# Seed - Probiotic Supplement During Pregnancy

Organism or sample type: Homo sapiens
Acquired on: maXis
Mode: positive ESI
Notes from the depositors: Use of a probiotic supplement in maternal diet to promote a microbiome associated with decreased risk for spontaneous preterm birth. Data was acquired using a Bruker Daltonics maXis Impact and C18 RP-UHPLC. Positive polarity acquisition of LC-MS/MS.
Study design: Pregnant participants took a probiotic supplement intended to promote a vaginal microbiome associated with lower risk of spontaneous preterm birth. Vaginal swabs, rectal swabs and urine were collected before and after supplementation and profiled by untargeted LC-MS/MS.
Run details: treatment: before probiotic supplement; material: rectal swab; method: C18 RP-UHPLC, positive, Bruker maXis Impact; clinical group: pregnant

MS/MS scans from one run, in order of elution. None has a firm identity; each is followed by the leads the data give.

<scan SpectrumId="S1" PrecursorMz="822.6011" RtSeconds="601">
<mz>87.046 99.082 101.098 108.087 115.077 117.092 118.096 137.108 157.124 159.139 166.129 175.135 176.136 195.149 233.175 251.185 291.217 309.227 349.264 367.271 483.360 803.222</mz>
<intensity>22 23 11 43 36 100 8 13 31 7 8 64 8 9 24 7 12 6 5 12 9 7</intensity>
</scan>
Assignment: Low-mass fragments fit 137.108 C8H13N2+, 115.077 C6H11O2+, 87.046 C4H7O2+.

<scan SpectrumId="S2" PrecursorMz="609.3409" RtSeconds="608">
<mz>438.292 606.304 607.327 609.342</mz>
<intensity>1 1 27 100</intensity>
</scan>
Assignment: Tentative composition C34H50NaO8+.

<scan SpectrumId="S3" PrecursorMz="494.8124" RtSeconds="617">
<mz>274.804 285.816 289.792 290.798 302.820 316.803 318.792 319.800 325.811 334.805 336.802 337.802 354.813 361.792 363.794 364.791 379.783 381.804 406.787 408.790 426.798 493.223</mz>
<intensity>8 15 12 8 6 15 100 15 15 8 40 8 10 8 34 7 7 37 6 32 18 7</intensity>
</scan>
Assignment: Reads as inorganic or metal-containing ion. Confidence 0.80.

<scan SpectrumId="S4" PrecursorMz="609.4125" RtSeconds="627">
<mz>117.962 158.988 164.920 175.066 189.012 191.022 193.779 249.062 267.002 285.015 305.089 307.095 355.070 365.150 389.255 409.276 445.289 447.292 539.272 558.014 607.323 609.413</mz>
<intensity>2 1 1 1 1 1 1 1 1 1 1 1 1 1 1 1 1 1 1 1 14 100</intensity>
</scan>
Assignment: Reads as siloxane background ion. A better scan would help confirm this. Confidence 0.93.

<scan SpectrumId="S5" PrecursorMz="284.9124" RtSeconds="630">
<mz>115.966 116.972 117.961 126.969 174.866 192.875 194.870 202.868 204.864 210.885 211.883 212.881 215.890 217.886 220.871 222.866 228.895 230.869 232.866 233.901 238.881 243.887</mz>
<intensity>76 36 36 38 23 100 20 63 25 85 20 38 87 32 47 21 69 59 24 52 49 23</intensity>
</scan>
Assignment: Reads as inorganic or metal-containing ion. Confidence 0.80.

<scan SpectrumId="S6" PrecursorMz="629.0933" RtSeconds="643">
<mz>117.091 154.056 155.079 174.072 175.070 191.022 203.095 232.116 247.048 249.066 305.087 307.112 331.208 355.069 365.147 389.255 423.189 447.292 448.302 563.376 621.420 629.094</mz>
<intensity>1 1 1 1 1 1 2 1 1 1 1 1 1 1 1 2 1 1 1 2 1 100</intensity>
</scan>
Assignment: Reads as siloxane background ion. A better scan would help confirm this. Confidence 0.93.

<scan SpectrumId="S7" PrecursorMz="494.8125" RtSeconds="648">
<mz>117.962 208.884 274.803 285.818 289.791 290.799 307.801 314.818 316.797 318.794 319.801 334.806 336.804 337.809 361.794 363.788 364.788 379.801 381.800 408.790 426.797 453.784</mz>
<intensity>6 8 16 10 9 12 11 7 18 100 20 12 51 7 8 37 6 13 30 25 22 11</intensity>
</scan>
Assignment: Reads as inorganic or metal-containing ion. Confidence 0.80.

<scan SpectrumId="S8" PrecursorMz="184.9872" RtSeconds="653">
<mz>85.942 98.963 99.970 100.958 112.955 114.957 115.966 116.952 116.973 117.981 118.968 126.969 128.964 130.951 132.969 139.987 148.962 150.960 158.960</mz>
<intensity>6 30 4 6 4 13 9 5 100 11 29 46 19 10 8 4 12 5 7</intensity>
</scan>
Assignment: Reads as inorganic or metal-containing ion. Confidence 0.80.
